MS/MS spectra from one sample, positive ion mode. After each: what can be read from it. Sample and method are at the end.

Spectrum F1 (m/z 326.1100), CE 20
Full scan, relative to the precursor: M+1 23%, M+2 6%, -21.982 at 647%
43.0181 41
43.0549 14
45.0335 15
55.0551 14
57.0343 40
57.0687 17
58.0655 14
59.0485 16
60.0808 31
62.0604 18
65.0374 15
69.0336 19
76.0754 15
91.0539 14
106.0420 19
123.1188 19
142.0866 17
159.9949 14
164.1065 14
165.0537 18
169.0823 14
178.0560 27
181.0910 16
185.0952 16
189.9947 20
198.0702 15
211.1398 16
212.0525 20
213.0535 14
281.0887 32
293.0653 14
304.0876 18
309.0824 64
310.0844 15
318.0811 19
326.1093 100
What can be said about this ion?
Losses from the precursor: CH3NO to 281.0887. Tentatively indol-3-ylacetylglutamine, NC(=O)CCC(NC(=O)Cc1c[nH]c2ccccc12)C(=O)O (C15H17N3O4, [M+Na]+). Class: Carboxylic acids and derivatives. This ion alone may not settle the call. Confidence 0.69. tR 7.2 min.

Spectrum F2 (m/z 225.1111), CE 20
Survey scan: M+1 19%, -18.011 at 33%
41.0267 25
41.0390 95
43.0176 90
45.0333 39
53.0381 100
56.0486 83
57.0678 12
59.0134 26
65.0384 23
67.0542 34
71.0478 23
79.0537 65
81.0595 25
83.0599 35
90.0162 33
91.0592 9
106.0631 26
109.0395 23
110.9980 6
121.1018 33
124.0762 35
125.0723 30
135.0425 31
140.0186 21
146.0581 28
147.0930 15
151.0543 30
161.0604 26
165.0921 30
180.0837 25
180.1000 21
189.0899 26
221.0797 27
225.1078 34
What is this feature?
Losses from the precursor: 2 H2O to 189.0899, C6H10O4 to 79.0537. Best ion formula, uncertain: C12H17O4+. tR 7.2 min.

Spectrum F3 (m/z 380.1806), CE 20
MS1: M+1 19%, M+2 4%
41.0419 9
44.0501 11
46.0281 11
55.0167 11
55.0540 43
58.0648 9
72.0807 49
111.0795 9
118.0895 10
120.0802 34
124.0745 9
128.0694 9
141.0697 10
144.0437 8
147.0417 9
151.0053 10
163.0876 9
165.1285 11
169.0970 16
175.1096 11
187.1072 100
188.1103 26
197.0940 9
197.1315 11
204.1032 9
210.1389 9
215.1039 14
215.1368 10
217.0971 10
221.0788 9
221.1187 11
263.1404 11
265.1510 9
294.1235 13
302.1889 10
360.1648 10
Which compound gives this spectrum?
Best ion formula, uncertain: C18H26N3O6+. Confidence 0.67. tR 7.2 min.
Candidates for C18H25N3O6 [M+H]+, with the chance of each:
Asp-Val-Phe, CC(C)C(NC(=O)C(N)CC(=O)O)C(=O)NC(Cc1ccccc1)C(=O)O, p=0.37
Val-Asp-Phe, CC(C)C(N)C(=O)NC(CC(=O)O)C(=O)NC(Cc1ccccc1)C(=O)O, p=0.10
none of these, p=0.53

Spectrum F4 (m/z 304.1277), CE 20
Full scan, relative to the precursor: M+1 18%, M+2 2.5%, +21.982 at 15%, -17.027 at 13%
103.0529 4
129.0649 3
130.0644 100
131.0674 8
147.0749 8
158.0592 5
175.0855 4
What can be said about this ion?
Assigned ions: 158.0592 C10H8NO+, 147.0749 C5H11N2O3+, 130.0644 C9H8N+. [M+H]+ of C15H17N3O4, probably indol-3-ylacetylglutamine, NC(=O)CCC(NC(=O)Cc1c[nH]c2ccccc12)C(=O)O. Class: Carboxylic acids and derivatives. Confidence 0.71. tR 7.2 min.
Candidates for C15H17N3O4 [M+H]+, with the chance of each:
indol-3-ylacetylglutamine, NC(=O)CCC(NC(=O)Cc1c[nH]c2ccccc12)C(=O)O, p=0.71
none of these, p=0.29

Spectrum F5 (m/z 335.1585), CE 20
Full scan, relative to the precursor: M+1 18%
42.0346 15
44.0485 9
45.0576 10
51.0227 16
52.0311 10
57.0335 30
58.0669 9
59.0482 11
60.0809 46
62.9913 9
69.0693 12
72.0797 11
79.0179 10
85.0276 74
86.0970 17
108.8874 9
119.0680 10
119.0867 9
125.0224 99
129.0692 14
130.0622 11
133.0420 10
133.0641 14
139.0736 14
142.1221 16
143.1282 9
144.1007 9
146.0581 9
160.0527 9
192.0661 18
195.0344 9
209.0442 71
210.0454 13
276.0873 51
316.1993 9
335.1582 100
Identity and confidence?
Main product ions: 209.0442 C10H9O5+, 125.0224 C6H5O3+, 85.0276 C4H5O2+, 60.0809 C3H10N+. Best ion formula, uncertain: C17H23N2O5+. Confidence 0.54. tR 7.2 min.

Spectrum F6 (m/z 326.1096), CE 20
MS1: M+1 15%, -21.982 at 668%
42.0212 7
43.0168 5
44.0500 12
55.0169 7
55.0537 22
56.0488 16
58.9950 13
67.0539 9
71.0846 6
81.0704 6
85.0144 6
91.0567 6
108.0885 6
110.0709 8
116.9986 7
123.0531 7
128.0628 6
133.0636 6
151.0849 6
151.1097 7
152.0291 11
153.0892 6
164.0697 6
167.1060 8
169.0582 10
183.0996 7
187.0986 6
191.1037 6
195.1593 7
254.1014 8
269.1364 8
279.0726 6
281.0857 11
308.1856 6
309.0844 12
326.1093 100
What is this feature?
Losses from the precursor: NH3 to 309.0844. Tentatively indol-3-ylacetylglutamine, NC(=O)CCC(NC(=O)Cc1c[nH]c2ccccc12)C(=O)O (C15H17N3O4, [M+Na]+). Class: Carboxylic acids and derivatives. This ion alone may not settle the call. Confidence 0.69. tR 7.2 min.

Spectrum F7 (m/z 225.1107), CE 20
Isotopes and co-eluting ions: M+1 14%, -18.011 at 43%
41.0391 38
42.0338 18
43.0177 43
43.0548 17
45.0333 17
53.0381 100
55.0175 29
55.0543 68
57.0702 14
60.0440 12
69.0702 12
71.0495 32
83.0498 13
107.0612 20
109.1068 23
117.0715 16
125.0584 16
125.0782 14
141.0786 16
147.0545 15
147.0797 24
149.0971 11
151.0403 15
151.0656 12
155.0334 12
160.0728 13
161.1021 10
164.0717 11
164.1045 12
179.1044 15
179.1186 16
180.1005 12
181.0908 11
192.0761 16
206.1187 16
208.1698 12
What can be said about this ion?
Losses from the precursor: CH2O2 to 179.1044. Best ion formula, uncertain: C12H17O4+. Confidence 0.70. tR 7.2 min.

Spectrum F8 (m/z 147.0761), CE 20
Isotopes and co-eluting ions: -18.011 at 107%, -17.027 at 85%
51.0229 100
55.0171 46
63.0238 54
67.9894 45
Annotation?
The ion is C5H11N2O3+. This scan alone may not settle the call. Confidence 0.96. tR 7.2 min.

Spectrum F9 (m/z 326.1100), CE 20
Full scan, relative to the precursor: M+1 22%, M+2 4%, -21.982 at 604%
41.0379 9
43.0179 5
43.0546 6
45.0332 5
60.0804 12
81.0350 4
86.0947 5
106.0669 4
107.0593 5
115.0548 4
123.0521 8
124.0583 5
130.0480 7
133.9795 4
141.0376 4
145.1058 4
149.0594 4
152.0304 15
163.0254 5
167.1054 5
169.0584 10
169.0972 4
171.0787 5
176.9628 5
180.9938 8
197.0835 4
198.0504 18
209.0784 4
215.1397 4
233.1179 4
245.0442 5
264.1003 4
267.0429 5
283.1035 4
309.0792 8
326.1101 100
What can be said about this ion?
Losses from the precursor: HNCO to 283.1035. Best ion formula, uncertain: C15H17N3NaO4+. Confidence 0.57. tR 7.3 min.

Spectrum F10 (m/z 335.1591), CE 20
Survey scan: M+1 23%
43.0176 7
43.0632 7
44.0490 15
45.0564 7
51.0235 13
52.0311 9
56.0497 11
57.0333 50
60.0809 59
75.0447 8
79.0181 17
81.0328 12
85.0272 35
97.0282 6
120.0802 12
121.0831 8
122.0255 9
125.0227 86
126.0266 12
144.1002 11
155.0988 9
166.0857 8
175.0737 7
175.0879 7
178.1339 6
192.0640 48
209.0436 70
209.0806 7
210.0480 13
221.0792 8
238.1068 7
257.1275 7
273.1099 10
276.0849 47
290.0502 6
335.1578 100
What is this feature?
Losses from the precursor: C3H9N to 276.0849. By mass alone: 125.0227 C6H5O3+, 79.0181 C5H3O+, 60.0809 C3H10N+, 57.0333 C3H5O+, 44.0490 C2H6N+. Candidate ion formulas, none certain: C17H23N2O5+ (66% of fragment height). tR 7.3 min.

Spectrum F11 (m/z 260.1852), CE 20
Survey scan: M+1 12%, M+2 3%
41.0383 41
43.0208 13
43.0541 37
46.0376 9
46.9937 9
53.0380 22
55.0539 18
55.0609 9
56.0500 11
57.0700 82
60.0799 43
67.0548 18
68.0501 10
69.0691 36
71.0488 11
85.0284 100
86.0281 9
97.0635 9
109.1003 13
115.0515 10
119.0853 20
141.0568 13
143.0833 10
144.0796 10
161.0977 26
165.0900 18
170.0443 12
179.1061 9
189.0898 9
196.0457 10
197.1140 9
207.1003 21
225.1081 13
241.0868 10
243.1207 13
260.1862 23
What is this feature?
Best ion formula, uncertain: C13H26NO4+. Confidence 0.57. tR 7.3 min.

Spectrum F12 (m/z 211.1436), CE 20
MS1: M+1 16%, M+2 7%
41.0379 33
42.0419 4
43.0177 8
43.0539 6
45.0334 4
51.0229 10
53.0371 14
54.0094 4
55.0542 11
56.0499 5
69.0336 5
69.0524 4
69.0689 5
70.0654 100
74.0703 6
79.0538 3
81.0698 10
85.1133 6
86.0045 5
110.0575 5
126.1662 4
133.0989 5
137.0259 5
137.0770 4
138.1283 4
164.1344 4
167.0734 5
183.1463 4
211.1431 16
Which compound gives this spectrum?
Best ion formula, uncertain: C11H19N2O2+. Class: Carboxylic acids and derivatives. Confidence 0.90. tR 7.3 min.
Candidates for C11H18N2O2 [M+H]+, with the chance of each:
Cyclo(proline-leucine), CC(C)CC1NC(=O)C2CCCN2C1=O, p=0.12
none of these, p=0.88

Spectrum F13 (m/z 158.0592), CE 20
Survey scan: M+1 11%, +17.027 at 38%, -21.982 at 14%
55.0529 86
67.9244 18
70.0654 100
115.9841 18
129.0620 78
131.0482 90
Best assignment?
Losses from the precursor: HCN to 131.0482. By mass alone: 70.0654 C4H8N+. Possible markers: 70.0654 (proline immonium). tR 7.3 min.

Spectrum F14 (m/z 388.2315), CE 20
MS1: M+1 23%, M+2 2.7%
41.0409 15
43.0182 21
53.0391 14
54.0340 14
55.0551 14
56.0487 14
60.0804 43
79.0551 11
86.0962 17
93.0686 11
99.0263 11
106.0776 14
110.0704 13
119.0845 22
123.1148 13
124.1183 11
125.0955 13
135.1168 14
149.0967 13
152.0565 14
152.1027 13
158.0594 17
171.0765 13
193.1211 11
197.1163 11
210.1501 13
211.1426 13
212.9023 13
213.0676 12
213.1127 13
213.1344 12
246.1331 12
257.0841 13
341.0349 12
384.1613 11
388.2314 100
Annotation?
By mass alone: 119.0845 C9H11+, 86.0962 C5H12N+, 60.0804 C3H10N+, 56.0487 C3H6N+, 43.0182 C2H3O+. Possible markers: 86.0962 (leucine or isoleucine immonium). tR 7.3 min.

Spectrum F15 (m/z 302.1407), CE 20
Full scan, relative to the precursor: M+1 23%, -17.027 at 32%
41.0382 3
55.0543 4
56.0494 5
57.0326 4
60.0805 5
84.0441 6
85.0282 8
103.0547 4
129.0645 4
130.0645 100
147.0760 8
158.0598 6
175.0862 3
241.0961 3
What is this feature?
By mass alone: 130.0645 C9H8N+, 85.0282 C4H5O2+, 84.0441 C4H6NO+, 56.0494 C3H6N+. Possible markers: 130.0645 (indole methylene). Candidate ion formulas, none certain: C14H24NO4S+ (69% of fragment height). tR 7.3 min.

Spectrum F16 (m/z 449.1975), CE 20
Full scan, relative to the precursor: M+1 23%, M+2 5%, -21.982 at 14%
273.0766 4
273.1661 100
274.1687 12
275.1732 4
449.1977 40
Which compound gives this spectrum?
Losses from the precursor: C6H8O6 to 273.1661. Best ion formula, uncertain: C18H34NaO11+. Confidence 0.50. tR 7.3 min.

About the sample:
Source: Homo sapiens
MS platform: Bruker TIMS tof MS
Preparation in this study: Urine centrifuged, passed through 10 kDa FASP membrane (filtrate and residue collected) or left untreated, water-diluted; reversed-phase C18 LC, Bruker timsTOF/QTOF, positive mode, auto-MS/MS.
Run details: material: urine; extract: FASP residue (concentrate); chromatography: Reversed phase; Bruker Intensity Solo 1.8 C18-2 (2.1 × 100 mm 1.8 μm 90 Å)
Title: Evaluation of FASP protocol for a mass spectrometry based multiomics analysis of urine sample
